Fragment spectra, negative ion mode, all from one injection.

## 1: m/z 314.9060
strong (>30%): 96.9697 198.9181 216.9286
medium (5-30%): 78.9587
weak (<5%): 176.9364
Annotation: Reads as inorganic or metal-containing ion.

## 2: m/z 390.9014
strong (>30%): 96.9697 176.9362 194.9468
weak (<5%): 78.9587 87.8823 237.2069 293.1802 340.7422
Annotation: Reads as inorganic or metal-containing ion.

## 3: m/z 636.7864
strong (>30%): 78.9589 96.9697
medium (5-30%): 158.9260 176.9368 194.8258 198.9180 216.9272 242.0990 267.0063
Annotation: Reads as inorganic or metal-containing ion.

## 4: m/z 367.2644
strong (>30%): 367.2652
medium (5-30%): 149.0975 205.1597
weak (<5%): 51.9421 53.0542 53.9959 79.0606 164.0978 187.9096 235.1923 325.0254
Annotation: Formula candidates: C25H35O2- (score 0.13, explains 31%).

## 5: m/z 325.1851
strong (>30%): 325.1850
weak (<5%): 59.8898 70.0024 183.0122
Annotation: Tentative composition C18H29O3S-.

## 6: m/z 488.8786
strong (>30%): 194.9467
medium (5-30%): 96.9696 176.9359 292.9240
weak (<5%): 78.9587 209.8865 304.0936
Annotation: Reads as inorganic or metal-containing ion.

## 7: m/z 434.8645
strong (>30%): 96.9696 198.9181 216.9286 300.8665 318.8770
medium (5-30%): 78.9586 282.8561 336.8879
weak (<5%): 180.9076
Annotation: Reads as inorganic or metal-containing ion.

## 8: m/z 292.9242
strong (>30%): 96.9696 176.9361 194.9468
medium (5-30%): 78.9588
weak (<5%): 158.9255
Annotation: Reads as inorganic or metal-containing ion.

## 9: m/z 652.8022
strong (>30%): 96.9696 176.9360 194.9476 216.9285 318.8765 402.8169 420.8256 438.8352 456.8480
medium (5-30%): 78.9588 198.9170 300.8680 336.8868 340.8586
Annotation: Reads as inorganic or metal-containing ion.

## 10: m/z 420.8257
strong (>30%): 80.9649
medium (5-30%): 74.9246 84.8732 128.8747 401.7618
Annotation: Reads as inorganic or metal-containing ion.

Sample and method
Source: Homo sapiens
Acquired on: Thermo Q Exactive Orbitrap
Run details: material: LNCaP AI cells; method: negative polarity, reversed-phase C18; extract: butanol-methanol (1:1); strain: LNCaP AI; chromatography: Reversed phase; Acquity CSH C18 (100 x 2.1mm, 1.7um)
Title: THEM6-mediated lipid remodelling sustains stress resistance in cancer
